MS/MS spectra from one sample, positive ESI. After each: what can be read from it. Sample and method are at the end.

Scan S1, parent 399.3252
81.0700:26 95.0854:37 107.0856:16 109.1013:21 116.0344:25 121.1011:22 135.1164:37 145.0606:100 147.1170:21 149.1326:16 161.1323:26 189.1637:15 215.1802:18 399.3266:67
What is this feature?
The ion is C27H43O2+. Likely class: Steroids and steroid derivatives. Observed at 6.0 min.
Peak assignments: m/z 81.0700 C6H9+; m/z 95.0854 C7H11+; m/z 107.0856 C8H11+; m/z 109.1013 C8H13+; m/z 121.1011 C9H13+; m/z 135.1164 C10H15+; m/z 147.1170 C11H15+; m/z 149.1326 C11H17+; m/z 161.1323 C12H17+; m/z 189.1637 C14H21+; m/z 215.1802 C16H23+; m/z 399.3266 C27H43O2+ precursor
Ranked candidates: 3beta,7beta-Dihydroxy-5beta-cholestan-26-oic acid, CC(CCCC(C)C1CCC2C3C(O)CC4CC(O)CCC4(C)C3CCC12C)C(=O)O as [M+H-2H2O]+: 0.11; 3-hydroxy-5-cholestenoic acid, CC(CCCC(C)C1CCC2C3CC=C4CC(O)CCC4(C)C3CCC12C)C(=O)O as [M+H-H2O]+: 0.10; other: 0.79

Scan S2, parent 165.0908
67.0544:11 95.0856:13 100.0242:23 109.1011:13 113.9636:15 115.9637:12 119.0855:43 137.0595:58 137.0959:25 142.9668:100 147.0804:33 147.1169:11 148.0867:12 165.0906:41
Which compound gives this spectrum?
Likely formula C10H12O2 ([M+H]+, ion C10H13O2+). Observed at 6.1 min.
Peak assignments: m/z 67.0544 C5H7+; m/z 95.0856 C7H11+; m/z 109.1011 C8H13+; m/z 119.0855 C9H11+; m/z 137.0595 C8H9O2+; m/z 137.0959 C9H13O+; m/z 147.0804 C10H11O+; m/z 165.0906 C10H13O2+ precursor
Ranked candidates for C10H12O2 [M+H]+: Thymoquinone, CC1=CC(=O)C(C(C)C)=CC1=O: 0.26; 3-methyl-6-propan-2-ylcyclohexa-3,5-diene-1,2-dione, CC1=CC=C(C(C)C)C(=O)C1=O: 0.09; 2-methyl-6-propan-2-ylcyclohexa-2,5-diene-1,4-dione, CC1=CC(=O)C=C(C(C)C)C1=O: 0.07; 2-ethylidene-4-propan-2-ylcyclopent-4-ene-1,3-dione, CC=C1C(=O)C=C(C(C)C)C1=O: 0.05; 2,6-dimethyl-2,3-dihydro-1-benzofuran-4-ol, Cc1cc(O)c2c(c1)OC(C)C2: 0.04; other: 0.49

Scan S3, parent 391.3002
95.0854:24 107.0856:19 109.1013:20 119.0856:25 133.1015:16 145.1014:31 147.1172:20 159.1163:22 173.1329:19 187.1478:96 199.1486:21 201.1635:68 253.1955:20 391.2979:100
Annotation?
Tentative composition C28H39O+. Observed at 6.3 min.
Peak assignments: m/z 95.0854 C7H11+; m/z 107.0856 C8H11+; m/z 109.1013 C8H13+; m/z 119.0856 C9H11+; m/z 133.1015 C10H13+; m/z 145.1014 C11H13+; m/z 147.1172 C11H15+; m/z 159.1163 C12H15+; m/z 173.1329 C13H17+; m/z 187.1478 C14H19+; m/z 199.1486 C15H19+; m/z 201.1635 C15H21+; m/z 253.1955 C19H25+; m/z 391.2979 C28H39O+ precursor

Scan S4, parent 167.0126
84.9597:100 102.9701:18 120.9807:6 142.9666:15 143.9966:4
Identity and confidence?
Likely inorganic or metal-containing ion. Observed at 6.2 min.

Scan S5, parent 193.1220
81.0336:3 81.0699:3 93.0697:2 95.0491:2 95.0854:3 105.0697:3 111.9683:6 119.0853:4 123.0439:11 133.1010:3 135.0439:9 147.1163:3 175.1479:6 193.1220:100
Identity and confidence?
Likely formula C12H16O2 ([M+H]+, ion C12H17O2+). Observed at 6.2 min.
Peak assignments: m/z 81.0336 C5H5O+; m/z 81.0699 C6H9+; m/z 93.0697 C7H9+; m/z 95.0491 C6H7O+; m/z 95.0854 C7H11+; m/z 105.0697 C8H9+; m/z 119.0853 C9H11+; m/z 123.0439 C7H7O2+; m/z 133.1010 C10H13+; m/z 135.0439 C8H7O2+; m/z 147.1163 C11H15+; m/z 193.1220 C12H17O2+ precursor

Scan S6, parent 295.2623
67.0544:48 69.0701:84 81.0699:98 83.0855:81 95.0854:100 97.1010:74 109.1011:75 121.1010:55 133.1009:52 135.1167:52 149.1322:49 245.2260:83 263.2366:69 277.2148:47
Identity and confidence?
A weak lead: FA 18:1;O methyl ester, C19H36O3, [M+H-H2O]+. Observed at 6.2 min.
Peak assignments: m/z 67.0544 C5H7+; m/z 69.0701 C5H9+; m/z 81.0699 C6H9+; m/z 83.0855 C6H11+; m/z 95.0854 C7H11+; m/z 97.1010 C7H13+; m/z 109.1011 C8H13+; m/z 121.1010 C9H13+; m/z 133.1009 C10H13+; m/z 135.1167 C10H15+; m/z 149.1322 C11H17+; m/z 245.2260 C18H29+; m/z 263.2366 C18H31O+

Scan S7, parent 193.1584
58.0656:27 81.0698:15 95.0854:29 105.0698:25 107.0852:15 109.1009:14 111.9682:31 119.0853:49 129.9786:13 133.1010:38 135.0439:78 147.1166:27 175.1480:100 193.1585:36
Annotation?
Likely formula C13H20O ([M+H]+, ion C13H21O+). Observed at 6.2 min.
Peak assignments: m/z 81.0698 C6H9+; m/z 95.0854 C7H11+; m/z 105.0698 C8H9+; m/z 107.0852 C8H11+; m/z 109.1009 C8H13+; m/z 119.0853 C9H11+; m/z 133.1010 C10H13+; m/z 147.1166 C11H15+; m/z 175.1480 C13H19+; m/z 193.1585 C13H21O+ precursor

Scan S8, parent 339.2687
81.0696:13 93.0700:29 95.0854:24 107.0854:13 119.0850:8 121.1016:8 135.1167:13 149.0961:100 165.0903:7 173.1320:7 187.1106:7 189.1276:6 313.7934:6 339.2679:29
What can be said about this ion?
Low-mass fragments fit 173.1320 C13H17+, 149.0961 C10H13O+, 135.1167 C10H15+, 121.1016 C9H13+, 119.0850 C9H11+, 107.0854 C8H11+, 95.0854 C7H11+, 93.0700 C7H9+, 81.0696 C6H9+. Candidate ion formulas, none certain: C24H35O+ (73% of fragment height). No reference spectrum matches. Observed at 6.3 min.

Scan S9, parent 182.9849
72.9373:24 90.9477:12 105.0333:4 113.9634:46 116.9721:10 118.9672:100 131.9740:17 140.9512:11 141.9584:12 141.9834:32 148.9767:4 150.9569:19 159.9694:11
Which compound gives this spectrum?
Likely inorganic or metal-containing ion. Observed at 6.1 min.

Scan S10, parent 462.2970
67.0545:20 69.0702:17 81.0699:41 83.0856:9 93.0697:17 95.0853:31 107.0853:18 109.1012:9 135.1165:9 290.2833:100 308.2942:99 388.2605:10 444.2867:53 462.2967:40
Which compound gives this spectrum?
Probably LPE O-18:3, C23H44NO6P, as [M+H]+. Observed at 6.2 min.
Peak assignments: m/z 67.0545 C5H7+; m/z 69.0702 C5H9+; m/z 81.0699 C6H9+; m/z 83.0856 C6H11+; m/z 93.0697 C7H9+; m/z 95.0853 C7H11+; m/z 107.0853 C8H11+; m/z 109.1012 C8H13+; m/z 135.1165 C10H15+; m/z 290.2833 C20H36N+; m/z 308.2942 C20H38NO+; m/z 388.2605 C20H39NO4P+; m/z 444.2867 C23H43NO5P+; m/z 462.2967 C23H45NO6P+ precursor

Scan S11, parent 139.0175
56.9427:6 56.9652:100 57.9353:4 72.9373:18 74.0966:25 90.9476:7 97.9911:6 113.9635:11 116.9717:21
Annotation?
Likely inorganic or metal-containing ion. Observed at 6.2 min.

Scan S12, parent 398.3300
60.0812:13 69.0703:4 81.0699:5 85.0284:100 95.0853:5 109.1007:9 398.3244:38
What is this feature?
Low-mass fragments fit 109.1007 C8H13+, 95.0853 C7H11+, 85.0284 C4H5O2+, 60.0812 C3H10N+. No confident formula. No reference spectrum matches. Observed at 6.3 min.

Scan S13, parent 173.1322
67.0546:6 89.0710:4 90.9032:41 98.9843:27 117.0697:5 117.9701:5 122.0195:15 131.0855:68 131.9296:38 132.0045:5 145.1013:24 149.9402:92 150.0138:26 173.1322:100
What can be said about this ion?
Tentative composition C13H17+. Some main peaks are unassigned, so the spectrum may be mixed. Observed at 6.1 min.

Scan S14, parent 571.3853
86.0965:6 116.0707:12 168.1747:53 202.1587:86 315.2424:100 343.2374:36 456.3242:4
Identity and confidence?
Low-mass fragments fit 168.1747 C11H22N+, 116.0707 C5H10NO2+, 86.0965 C5H12N+. No confident formula. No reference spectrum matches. Observed at 6.1 min.

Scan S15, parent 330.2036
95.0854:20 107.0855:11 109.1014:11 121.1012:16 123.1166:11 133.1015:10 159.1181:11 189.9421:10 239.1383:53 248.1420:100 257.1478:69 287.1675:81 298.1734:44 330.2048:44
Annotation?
The ion is C18H29NNaO3+. Another ion of the same compound would help confirm this. Observed at 6.1 min.

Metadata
Organism: Mus musculus
Mass spectrometer: Q Exactive
Material: stool
Sleep: sleep deprivation
Method: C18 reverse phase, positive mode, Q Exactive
Extract: methanol-water (1:1)
Treatment: BBS (control)
Time: pre sleep deprivation
Latitude and longitude as deposited: 42.06 N, 87.67 W
Strain: C57BL/6N
Project: ONR Primary - Stool
Repository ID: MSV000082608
